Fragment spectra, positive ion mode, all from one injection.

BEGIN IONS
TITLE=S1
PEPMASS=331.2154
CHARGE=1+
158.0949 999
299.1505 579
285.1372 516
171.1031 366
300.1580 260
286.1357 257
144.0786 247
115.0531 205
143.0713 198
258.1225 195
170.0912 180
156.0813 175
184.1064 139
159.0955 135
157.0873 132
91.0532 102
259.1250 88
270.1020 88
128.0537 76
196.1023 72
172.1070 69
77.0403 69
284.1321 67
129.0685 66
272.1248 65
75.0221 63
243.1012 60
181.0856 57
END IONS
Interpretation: Tentatively CN1C(=CC2=[N+](C)c3ccccc3C2(C)C)C(C)(C)c2ccccc21 (C23H27N2, [M]+). Some main peaks are unassigned, so the spectrum may be mixed. Eluted at 104 s.

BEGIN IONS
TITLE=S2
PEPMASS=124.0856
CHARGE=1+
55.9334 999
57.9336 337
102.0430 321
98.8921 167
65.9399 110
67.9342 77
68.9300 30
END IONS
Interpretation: Likely inorganic or metal-containing ion. A better scan would help confirm this. Confidence 0.77. Eluted at 85 s.

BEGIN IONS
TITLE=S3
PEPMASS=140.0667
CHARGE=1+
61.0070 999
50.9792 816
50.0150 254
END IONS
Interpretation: Composition C5H11NNaO2+; not identified further. This ion alone may not settle the call. Eluted at 95 s.

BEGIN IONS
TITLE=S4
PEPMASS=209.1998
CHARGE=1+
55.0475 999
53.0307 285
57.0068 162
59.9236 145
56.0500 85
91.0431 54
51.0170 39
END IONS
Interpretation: Best ion formula, uncertain: C13H25N2+. A better scan would help confirm this. Some main peaks are unassigned, so the spectrum may be mixed. Eluted at 91 s.

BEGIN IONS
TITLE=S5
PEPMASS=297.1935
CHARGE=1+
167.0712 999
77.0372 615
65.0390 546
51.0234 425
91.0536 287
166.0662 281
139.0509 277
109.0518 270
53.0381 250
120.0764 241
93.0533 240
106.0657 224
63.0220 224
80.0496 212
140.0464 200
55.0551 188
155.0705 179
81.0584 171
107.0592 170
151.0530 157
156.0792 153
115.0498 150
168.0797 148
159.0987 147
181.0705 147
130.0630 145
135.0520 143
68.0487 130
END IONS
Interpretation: Likely formula C19H24N2O ([M+H]+, ion C19H25N2O+). Confidence 0.89. Eluted at 99 s.
Peak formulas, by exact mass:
51.0234: C4H3+
53.0381: C4H5+
55.0551: C4H7+
63.0220: C5H3+
65.0390: C5H5+
68.0487: C4H6N+
77.0372: C6H5+
80.0496: C5H6N+
91.0536: C7H7+
106.0657: C7H8N+
107.0592: C6H7N2+
151.0530: C12H7+
156.0792: C11H10N+
166.0662: C12H8N+
168.0797: C12H10N+

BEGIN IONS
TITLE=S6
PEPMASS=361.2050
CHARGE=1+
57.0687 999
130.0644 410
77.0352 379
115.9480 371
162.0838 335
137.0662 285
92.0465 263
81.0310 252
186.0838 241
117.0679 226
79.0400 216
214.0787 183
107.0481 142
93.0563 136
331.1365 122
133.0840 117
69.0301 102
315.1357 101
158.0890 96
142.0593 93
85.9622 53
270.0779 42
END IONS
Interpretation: Low-mass fragments fit 142.0593 C5H8N3O2+, 57.0687 C4H9+. Eluted at 89 s.

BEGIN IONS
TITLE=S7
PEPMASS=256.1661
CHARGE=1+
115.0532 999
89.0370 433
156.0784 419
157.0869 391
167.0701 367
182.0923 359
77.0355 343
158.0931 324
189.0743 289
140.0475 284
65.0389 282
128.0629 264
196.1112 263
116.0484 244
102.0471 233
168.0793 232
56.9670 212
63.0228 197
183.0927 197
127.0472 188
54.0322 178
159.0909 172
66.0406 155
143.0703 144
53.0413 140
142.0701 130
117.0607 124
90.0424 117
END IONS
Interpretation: Best ion formula, uncertain: C17H22NO+. A better scan would help confirm this. Confidence 0.69. Eluted at 79 s.
Peak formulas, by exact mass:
54.0322: C3H4N+
63.0228: C5H3+
65.0389: C5H5+
89.0370: C7H5+
115.0532: C9H7+
116.0484: C8H6N+
140.0475: C10H6N+
168.0793: C12H10N+ loss of C5H12O
196.1112: C14H14N+ loss of C3H8O

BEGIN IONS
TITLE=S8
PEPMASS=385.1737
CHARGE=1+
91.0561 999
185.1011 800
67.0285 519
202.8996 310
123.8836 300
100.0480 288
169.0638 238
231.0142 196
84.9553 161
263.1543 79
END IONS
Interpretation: Best ion formula, uncertain: C21H25N2O5+. This ion alone may not settle the call. Some main peaks are unassigned, so the spectrum may be mixed. Eluted at 90 s.

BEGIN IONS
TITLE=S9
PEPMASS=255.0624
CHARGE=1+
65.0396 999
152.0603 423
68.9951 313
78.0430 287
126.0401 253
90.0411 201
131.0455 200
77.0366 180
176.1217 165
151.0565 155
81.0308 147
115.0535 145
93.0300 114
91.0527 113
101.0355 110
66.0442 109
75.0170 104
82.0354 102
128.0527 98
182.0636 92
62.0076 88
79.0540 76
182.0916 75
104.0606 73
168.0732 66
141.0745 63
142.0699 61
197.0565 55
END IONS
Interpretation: Tentatively Daidzein, O=c1c(-c2ccc(O)cc2)coc2cc(O)ccc12 (C15H10O4, [M+H]+). Some main peaks are unassigned, so the spectrum may be mixed. Eluted at 88 s.

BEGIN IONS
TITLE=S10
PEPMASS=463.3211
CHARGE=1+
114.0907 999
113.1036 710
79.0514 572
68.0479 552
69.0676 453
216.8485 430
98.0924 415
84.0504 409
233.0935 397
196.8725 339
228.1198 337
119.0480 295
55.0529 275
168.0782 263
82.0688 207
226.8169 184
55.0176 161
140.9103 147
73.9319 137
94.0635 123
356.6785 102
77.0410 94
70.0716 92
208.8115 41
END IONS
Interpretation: Low-mass fragments fit 55.0529 C4H7+, 55.0176 C3H3O+. Eluted at 80 s.

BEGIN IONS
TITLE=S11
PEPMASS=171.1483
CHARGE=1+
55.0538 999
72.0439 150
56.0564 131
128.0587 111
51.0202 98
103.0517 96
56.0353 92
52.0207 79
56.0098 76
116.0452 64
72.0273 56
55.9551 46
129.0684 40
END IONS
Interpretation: Likely formula C9H18N2O ([M+H]+, ion C9H19N2O+). Confidence 0.90. Eluted at 90 s.
Peak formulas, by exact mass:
55.0538: C4H7+
72.0439: C3H6NO+ loss of C6H13N

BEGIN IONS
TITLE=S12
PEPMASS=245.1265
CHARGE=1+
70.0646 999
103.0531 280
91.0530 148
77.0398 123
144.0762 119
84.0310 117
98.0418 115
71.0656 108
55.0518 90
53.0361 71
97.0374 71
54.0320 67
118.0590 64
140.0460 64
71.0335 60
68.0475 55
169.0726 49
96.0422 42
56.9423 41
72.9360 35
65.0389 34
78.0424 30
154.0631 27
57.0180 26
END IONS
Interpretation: Likely formula C14H16N2O2 ([M+H]+, ion C14H17N2O2+). A better scan would help confirm this. Confidence 0.81. Eluted at 76 s.
Peak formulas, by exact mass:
54.0320: C3H4N+
70.0646: C4H8N+
77.0398: C6H5+
91.0530: C7H7+
103.0531: C8H7+

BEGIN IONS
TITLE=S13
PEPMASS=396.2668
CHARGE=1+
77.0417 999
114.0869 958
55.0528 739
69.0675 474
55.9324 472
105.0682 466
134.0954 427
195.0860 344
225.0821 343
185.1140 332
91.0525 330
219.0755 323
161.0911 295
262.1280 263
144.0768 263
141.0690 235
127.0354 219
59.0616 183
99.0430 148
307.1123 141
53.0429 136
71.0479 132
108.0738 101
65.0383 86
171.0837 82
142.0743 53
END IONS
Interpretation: Low-mass fragments fit 59.0616 C2H7N2+, 55.0528 C4H7+. Eluted at 96 s.

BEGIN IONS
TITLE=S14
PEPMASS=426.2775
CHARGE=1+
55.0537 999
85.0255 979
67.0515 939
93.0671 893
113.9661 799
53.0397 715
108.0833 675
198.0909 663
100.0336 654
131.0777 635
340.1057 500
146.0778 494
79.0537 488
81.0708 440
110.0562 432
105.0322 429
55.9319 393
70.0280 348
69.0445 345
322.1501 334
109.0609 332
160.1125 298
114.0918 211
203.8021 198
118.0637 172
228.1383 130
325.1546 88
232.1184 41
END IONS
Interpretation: Low-mass fragments fit 81.0708 C6H9+, 70.0280 C3H4NO+, 69.0445 C3H5N2+, 55.0537 C4H7+, 53.0397 C4H5+. Eluted at 90 s.

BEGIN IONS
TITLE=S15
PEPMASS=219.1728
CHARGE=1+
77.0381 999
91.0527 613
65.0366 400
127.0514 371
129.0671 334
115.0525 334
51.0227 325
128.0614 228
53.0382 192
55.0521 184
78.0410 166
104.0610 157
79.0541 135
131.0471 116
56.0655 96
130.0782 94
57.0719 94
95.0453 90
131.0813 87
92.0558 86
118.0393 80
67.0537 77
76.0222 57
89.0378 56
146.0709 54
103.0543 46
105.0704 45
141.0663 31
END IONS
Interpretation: Likely formula C15H22O ([M+H]+, ion C15H23O+). A better scan would help confirm this. Confidence 0.87. Eluted at 105 s.
Peak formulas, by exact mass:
51.0227: C4H3+
53.0382: C4H5+
67.0537: C5H7+
77.0381: C6H5+
79.0541: C6H7+
89.0378: C7H5+
91.0527: C7H7+
103.0543: C8H7+
105.0704: C8H9+
115.0525: C9H7+

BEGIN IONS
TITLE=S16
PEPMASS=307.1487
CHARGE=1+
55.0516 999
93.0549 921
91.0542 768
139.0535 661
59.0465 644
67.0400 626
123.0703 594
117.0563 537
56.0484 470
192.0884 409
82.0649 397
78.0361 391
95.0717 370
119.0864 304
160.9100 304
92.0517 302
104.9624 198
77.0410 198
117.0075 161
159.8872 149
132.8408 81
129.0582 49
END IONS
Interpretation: Low-mass fragments fit 91.0542 C7H7+, 56.0484 C3H6N+. Eluted at 83 s.

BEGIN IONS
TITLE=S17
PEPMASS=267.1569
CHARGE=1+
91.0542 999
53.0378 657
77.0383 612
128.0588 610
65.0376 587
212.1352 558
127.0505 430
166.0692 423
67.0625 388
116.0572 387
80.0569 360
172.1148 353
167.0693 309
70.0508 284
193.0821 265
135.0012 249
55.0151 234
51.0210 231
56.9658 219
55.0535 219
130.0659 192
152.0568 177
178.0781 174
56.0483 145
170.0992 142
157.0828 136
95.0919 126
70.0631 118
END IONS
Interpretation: Low-mass fragments fit 91.0542 C7H7+, 56.0483 C3H6N+, 55.0535 C4H7+. Eluted at 84 s.

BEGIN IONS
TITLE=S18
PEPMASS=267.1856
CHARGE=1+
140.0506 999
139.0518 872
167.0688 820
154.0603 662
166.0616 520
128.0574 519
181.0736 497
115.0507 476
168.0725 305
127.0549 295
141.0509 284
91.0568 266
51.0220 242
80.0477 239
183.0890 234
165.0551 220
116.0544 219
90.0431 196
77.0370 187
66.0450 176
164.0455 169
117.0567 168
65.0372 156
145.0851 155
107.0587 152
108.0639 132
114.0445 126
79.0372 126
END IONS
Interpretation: Probably not a sample metabolite as such: calcium adduct ion, CaC14H29NO+. Confidence 0.55. Eluted at 104 s.

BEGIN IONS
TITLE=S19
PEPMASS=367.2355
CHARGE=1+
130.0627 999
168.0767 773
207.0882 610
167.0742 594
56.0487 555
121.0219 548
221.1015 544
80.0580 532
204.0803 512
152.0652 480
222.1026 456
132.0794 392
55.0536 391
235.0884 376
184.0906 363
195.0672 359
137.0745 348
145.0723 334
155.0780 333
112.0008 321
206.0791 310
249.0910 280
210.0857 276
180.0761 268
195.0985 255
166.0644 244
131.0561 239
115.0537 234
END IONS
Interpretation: Low-mass fragments fit 56.0487 C3H6N+, 55.0536 C4H7+. Eluted at 98 s.

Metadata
Species: Antarctic bacteria
Mass spectrometer: Agilent QTOF
This injection: medium: ISP4; treatment: lipopolysaccharide (LPS)
Title: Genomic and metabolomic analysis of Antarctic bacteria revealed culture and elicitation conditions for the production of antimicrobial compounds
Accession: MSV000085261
